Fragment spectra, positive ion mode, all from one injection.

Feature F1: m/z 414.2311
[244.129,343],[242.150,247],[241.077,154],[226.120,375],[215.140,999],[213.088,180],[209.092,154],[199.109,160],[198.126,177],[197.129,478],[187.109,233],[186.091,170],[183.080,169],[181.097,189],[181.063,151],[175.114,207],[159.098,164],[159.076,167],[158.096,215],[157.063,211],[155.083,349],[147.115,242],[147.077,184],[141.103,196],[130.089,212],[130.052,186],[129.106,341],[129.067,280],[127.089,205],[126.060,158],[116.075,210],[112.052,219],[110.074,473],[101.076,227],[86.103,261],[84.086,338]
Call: Ion formula probably C18H32N5O6+. This scan alone may not settle the call. Eluted at 2.5 min.

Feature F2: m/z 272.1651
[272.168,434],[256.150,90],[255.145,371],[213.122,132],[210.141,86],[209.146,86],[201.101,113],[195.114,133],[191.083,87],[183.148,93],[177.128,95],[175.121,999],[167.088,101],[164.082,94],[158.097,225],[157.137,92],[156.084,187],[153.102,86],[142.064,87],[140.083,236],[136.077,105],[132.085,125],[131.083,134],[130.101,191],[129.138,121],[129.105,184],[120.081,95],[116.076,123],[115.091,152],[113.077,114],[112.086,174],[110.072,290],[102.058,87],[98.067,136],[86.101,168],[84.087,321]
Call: Fragments with one fitting formula: 158.097 C11H12N+, 120.081 C8H10N+. Formula: undetermined. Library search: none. Eluted at 2.5 min.

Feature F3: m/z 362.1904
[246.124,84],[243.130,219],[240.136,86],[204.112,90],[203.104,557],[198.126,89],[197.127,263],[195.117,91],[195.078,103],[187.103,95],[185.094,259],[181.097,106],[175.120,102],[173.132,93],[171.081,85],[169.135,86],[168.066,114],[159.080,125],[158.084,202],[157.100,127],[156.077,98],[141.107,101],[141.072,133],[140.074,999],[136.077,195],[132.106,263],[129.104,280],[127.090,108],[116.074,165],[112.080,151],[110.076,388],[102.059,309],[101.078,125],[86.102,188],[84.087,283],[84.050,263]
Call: Composition C15H28N3O7+; not identified further. This scan alone may not settle the call. Much of the strong signal is not assigned to this ion. Eluted at 2.5 min.

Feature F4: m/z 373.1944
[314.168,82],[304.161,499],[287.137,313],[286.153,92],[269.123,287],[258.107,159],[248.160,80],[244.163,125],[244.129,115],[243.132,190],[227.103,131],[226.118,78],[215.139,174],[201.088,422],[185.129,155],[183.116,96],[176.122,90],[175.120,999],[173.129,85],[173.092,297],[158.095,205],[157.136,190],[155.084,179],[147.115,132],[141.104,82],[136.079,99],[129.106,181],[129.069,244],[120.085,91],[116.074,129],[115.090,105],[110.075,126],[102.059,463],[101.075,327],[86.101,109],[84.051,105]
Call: Fragments with one fitting formula: 173.129 C8H17N2O2+, 173.092 C7H13N2O3+. Formula: undetermined. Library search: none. Eluted at 2.6 min.

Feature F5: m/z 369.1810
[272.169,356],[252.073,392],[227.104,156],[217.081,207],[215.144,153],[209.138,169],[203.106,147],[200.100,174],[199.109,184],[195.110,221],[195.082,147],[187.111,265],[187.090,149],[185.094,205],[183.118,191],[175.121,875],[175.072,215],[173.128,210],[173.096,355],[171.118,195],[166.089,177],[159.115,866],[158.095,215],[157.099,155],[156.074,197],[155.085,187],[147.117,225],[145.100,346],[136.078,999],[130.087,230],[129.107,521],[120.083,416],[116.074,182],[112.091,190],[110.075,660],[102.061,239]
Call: Fragments with one fitting formula: 155.085 C12H11+, 147.117 C11H15+. Formula: undetermined. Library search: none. Eluted at 2.6 min.

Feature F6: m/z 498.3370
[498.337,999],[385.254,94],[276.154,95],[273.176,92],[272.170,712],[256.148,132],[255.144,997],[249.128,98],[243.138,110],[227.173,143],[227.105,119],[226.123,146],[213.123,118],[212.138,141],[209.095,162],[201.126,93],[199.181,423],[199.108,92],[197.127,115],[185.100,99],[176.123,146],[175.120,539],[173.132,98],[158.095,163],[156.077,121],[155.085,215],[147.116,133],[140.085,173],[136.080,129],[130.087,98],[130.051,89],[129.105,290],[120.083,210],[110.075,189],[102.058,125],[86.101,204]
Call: Fragments with one fitting formula: 173.132 C13H17+, 156.077 C6H10N3O2+, 155.085 C12H11+. Formula: undetermined. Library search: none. Eluted at 2.6 min.

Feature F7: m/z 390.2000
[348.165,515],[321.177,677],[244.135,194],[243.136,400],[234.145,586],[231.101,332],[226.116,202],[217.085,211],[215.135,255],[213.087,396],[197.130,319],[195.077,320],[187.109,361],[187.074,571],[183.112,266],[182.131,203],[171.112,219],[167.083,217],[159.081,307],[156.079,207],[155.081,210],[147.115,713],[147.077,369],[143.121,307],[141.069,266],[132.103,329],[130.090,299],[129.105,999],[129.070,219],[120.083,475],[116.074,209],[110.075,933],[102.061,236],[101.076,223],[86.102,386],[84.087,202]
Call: Fragments with one fitting formula: 147.077 C5H11N2O3+, 129.070 C10H9+. Formula: undetermined. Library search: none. Eluted at 2.6 min.

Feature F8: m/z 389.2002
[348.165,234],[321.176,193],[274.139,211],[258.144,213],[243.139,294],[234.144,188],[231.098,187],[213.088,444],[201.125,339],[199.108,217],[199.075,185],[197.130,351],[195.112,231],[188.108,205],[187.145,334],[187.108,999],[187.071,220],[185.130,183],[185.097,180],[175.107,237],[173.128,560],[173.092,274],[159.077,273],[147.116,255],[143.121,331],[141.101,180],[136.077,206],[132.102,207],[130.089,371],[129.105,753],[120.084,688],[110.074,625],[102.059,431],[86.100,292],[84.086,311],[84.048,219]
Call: Ion formula probably C16H29N4O7+. This scan alone may not settle the call. Eluted at 2.6 min.

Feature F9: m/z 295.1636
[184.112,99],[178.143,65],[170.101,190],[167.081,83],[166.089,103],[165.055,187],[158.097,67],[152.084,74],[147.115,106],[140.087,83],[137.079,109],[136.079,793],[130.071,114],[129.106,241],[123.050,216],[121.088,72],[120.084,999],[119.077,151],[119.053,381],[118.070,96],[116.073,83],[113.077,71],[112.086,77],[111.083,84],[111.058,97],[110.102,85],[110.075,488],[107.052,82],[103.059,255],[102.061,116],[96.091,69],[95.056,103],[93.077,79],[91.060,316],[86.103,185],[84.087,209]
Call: C15H23N2O4+; most likely C15H22N2O4 as [M+H]+. No structure assigned. Much of the strong signal is not assigned to this ion. Eluted at 2.7 min.

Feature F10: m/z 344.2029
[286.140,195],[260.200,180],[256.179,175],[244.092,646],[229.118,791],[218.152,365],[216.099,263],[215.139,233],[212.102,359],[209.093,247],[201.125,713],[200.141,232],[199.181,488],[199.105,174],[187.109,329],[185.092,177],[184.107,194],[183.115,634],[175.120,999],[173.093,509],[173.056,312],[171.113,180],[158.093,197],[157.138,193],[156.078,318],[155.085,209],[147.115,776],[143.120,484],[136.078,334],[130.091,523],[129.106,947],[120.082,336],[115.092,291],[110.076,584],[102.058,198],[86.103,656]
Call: Fragments with one fitting formula: 155.085 C12H11+. Formula: undetermined. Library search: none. Eluted at 2.7 min.

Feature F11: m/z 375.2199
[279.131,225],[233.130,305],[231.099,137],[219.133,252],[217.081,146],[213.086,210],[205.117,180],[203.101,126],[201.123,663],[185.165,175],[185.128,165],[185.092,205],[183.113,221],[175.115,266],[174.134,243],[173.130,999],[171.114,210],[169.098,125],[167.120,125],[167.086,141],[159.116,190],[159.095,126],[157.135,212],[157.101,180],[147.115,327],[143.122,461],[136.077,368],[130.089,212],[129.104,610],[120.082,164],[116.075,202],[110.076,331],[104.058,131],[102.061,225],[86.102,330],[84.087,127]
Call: Fragments with one fitting formula: 157.101 C12H13+. Formula: undetermined. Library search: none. Eluted at 2.7 min.

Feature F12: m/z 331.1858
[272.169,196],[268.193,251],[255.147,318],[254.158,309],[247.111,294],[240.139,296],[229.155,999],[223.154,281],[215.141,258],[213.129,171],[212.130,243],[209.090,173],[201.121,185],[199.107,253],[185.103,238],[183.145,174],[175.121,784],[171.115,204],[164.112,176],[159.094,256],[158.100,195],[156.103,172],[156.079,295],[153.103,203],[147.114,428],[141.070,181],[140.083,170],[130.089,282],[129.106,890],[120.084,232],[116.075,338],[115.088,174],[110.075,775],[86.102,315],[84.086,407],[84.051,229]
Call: Fragments with one fitting formula: 156.103 C8H14NO2+, 153.103 C8H13N2O+, 141.070 C11H9+. Formula: undetermined. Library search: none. Eluted at 2.7 min.

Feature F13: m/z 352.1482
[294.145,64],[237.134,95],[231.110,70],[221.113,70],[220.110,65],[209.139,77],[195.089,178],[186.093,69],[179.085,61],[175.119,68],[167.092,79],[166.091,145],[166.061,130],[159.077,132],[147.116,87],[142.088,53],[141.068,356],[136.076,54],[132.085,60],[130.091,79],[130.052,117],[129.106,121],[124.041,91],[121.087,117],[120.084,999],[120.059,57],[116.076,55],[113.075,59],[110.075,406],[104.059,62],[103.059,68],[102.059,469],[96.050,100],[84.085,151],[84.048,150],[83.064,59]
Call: Composition C16H22N3O6+; not identified further. This scan alone may not settle the call. Much of the strong signal is not assigned to this ion. Eluted at 2.7 min.

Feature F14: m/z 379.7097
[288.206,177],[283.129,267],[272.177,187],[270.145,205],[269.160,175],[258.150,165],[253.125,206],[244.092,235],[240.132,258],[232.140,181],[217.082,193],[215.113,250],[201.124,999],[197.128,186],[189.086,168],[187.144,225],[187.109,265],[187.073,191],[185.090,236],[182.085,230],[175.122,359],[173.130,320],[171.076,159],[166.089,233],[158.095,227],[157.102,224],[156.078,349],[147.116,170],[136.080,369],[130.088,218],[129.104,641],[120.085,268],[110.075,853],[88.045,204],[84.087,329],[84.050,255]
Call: Fragments with one fitting formula: 171.076 C7H11N2O3+, 157.102 C12H13+. Formula: undetermined. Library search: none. Eluted at 2.7 min.

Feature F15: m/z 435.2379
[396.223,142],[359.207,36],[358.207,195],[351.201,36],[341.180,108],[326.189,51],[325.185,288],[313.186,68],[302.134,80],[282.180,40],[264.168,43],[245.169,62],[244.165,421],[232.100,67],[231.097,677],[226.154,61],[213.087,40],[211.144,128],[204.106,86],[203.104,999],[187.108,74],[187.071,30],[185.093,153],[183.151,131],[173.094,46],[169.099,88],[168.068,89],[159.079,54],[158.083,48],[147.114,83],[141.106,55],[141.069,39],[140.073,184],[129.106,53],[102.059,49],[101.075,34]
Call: Likely magnesium adduct ion: MgC15H38N3O8Na+. Estimated probability 0.59. Eluted at 2.7 min.

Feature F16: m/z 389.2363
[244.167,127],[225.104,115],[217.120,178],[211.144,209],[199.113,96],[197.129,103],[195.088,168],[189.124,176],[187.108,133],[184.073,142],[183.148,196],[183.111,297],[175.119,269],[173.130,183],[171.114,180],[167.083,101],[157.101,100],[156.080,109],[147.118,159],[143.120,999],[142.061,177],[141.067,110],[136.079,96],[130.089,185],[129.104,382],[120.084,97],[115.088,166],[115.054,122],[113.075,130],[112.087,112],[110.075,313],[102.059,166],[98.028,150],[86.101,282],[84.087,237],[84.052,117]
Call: Ion formula probably C17H33N4O6+. This scan alone may not settle the call. Eluted at 2.8 min.

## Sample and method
Organism: Mus musculus
Acquired on: maXis 4G
Study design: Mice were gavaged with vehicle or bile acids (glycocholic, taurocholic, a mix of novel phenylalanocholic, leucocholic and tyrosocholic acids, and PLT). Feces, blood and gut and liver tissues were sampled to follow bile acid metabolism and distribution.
This injection: extract: methanol-water (7:3); treatment: taurocholic acid gavage; material: ileum
Dataset: Bile acids gavage experiment
MassIVE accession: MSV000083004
